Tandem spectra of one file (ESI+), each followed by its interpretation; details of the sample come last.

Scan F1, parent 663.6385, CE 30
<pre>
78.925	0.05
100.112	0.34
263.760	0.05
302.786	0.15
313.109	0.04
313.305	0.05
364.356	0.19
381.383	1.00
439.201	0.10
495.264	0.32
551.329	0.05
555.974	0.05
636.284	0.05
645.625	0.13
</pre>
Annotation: Composition C42H83N2O3+; not identified further. Another ion of the same compound would help confirm this. The spectrum may be mixed. Elutes at 24.8 min.

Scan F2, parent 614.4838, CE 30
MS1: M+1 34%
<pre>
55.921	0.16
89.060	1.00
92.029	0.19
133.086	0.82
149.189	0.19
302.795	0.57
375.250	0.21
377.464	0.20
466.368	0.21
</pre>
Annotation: Tentative composition C31H68NO10+. This scan alone may not settle the call. Elutes at 24.8 min.
Ranked candidates for C31H64O10 [M+NH4]+: CCCCCCCCCCCCCOCCOCCOCCOCCOCCOCCOCCOCCOCCO 24% | other 76%
Assigned peaks: 89.060 C4H9O2+ | 133.086 C6H13O3+

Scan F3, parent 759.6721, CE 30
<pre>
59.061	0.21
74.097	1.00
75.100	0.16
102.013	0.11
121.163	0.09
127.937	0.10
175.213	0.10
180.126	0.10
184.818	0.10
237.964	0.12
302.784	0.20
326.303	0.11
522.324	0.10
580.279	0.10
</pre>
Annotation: Not annotated. The spectrum may be mixed. Elutes at 24.8 min.

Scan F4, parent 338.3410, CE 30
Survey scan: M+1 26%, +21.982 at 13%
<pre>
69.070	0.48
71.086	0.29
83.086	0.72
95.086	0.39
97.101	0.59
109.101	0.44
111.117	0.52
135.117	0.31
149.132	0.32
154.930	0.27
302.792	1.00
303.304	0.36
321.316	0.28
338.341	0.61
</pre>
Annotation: Composition C22H44NO+; not identified further. Elutes at 24.8 min.
Assigned peaks: 69.070 C5H9+ | 71.086 C5H11+ | 83.086 C6H11+ | 95.086 C7H11+ | 97.101 C7H13+ | 109.101 C8H13+ | 111.117 C8H15+ | 135.117 C10H15+ | 149.132 C11H17+ | 321.316 C22H41O+ (loss of NH3) | 338.341 C22H44NO+ precursor

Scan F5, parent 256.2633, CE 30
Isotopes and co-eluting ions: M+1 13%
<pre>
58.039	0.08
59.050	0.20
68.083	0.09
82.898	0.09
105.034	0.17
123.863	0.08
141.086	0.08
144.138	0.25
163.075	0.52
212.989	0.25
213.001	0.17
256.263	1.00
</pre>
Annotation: Tentative composition C16H34NO+. Another ion of the same compound would help confirm this. Elutes at 24.8 min.

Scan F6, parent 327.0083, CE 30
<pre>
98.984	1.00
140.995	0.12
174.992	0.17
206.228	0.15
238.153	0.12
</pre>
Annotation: Ranked ion formulas (unconfirmed): C7H13NaO11P+ (score 0.30, explains 71%). Elutes at 24.8 min.

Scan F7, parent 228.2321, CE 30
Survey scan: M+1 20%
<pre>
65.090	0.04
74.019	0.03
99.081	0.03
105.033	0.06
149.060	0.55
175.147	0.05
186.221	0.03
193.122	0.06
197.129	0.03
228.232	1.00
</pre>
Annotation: No annotation. Elutes at 24.8 min.

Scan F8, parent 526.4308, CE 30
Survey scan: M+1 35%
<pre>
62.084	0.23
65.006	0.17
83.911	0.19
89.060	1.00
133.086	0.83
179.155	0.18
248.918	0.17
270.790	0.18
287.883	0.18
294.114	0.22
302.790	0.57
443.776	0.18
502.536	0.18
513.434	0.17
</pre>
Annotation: No confident match or formula. Elutes at 24.8 min.

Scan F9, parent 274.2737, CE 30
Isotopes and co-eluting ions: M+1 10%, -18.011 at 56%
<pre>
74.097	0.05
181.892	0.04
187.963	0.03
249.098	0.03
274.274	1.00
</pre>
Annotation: Tentative composition C16H36NO2+. Elutes at 24.8 min.

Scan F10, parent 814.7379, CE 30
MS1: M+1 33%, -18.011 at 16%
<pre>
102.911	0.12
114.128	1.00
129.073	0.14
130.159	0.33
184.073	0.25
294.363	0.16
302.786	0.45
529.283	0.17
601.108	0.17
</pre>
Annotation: Unassigned. Elutes at 24.8 min.

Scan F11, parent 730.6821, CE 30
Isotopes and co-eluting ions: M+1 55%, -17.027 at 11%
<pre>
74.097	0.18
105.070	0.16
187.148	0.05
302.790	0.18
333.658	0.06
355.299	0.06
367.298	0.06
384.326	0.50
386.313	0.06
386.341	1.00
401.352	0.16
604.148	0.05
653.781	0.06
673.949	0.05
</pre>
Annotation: Unknown. Elutes at 24.8 min.

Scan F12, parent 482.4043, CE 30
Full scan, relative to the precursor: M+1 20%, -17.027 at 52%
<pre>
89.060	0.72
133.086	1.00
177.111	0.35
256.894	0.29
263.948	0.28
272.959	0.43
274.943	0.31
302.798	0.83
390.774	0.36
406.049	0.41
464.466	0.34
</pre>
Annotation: Tentative composition C25H56NO7+. This spectrum alone may not be enough to confirm it. Much of the strong signal is not assigned to this ion. Elutes at 24.8 min.

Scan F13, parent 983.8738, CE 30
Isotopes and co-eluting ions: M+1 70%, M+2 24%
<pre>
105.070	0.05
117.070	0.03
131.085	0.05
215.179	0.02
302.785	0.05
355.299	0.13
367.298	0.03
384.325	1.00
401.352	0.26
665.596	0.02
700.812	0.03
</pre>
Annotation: Unassigned. Elutes at 24.9 min.

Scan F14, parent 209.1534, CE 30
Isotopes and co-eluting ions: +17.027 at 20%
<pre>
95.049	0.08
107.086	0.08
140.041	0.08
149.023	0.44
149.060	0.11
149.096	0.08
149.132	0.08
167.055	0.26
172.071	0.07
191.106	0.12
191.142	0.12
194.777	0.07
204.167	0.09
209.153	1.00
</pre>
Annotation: Tentative composition C13H21O2+. This spectrum alone may not be enough to confirm it. Elutes at 24.9 min.

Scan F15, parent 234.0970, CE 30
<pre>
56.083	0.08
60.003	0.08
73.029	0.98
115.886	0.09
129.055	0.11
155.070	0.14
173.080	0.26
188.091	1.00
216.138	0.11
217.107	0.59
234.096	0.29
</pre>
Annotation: Mass differences fit CH2O2 to 188.091. The spectrum may be mixed. Elutes at 24.9 min.

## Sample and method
Instrument: Thermo Q Exactive HF-X Orbitrap
Study design: Hep3B liver cells expressing wild type or I148M mutant PNPLA3 were grown with or without oleic acid to study effects on the cellular lipidome. The design crosses genotype with oleic acid supplementation, with three biological replicates and technical injections each.
Method: data-dependent MS2, positive mode
Run type: pooled QC
Run details: material: Hep3B Cells; chromatography: Reversed phase; Thermo Accucore C30 (150 x 2.1mm,2.6um)
Data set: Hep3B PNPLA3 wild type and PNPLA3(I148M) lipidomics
